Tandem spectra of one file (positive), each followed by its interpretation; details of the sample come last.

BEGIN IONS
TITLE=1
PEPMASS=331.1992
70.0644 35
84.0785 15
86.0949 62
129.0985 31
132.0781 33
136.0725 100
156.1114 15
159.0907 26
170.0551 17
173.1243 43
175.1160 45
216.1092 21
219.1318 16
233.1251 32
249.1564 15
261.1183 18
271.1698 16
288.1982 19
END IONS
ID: By mass alone: 86.0949 C5H12N+, 70.0644 C4H8N+. Observed at 3.0 min.

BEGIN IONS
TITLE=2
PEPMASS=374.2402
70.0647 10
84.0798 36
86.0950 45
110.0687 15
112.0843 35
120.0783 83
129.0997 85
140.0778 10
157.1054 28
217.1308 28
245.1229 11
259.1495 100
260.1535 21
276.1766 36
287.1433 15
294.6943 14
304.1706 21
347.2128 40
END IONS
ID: By mass alone: 86.0950 C5H12N+, 84.0798 C5H10N+, 70.0647 C4H8N+. Observed at 3.1 min.

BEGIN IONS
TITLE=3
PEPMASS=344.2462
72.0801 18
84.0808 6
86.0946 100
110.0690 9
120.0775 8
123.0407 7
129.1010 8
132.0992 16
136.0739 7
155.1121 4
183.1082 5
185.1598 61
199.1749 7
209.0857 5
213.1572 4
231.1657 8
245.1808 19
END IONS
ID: By mass alone: 86.0946 C5H12N+, 84.0808 C5H10N+, 72.0801 C4H10N+. Observed at 3.2 min.

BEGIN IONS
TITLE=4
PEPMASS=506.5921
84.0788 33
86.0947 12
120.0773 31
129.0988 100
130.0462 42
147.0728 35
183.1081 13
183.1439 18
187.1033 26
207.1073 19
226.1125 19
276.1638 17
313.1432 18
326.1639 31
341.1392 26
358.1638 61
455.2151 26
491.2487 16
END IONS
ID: By mass alone: 86.0947 C5H12N+. Observed at 3.2 min.

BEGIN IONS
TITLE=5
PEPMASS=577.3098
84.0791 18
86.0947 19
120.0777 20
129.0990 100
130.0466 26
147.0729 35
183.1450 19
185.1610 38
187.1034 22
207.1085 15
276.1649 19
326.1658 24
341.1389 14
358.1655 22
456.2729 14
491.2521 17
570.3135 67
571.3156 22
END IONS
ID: By mass alone: 86.0947 C5H12N+, 84.0791 C5H10N+. Observed at 3.4 min.

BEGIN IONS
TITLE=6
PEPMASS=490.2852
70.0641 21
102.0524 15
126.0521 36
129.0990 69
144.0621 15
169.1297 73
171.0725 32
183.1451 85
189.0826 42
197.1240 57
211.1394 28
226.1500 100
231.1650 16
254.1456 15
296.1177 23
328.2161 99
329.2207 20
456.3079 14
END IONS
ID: By mass alone: 70.0641 C4H8N+. Observed at 3.4 min.

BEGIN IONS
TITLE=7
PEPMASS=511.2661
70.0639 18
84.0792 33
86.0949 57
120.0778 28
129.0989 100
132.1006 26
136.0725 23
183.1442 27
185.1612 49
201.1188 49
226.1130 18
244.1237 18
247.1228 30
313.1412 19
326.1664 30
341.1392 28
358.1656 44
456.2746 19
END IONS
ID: By mass alone: 86.0949 C5H12N+, 84.0792 C5H10N+, 70.0639 C4H8N+. Observed at 3.4 min.

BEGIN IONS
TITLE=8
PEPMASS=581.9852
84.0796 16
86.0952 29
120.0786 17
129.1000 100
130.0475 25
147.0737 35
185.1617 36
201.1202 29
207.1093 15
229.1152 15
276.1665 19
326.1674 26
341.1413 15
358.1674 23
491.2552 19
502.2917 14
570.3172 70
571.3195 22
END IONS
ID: By mass alone: 86.0952 C5H12N+, 84.0796 C5H10N+. Observed at 3.5 min.

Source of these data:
Species: Solanum tuberosum
Mass spectrometer: maXis
Preparation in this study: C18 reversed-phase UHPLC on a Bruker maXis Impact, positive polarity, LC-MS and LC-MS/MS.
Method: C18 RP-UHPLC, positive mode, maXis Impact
Project: Food potato 2018
Accession: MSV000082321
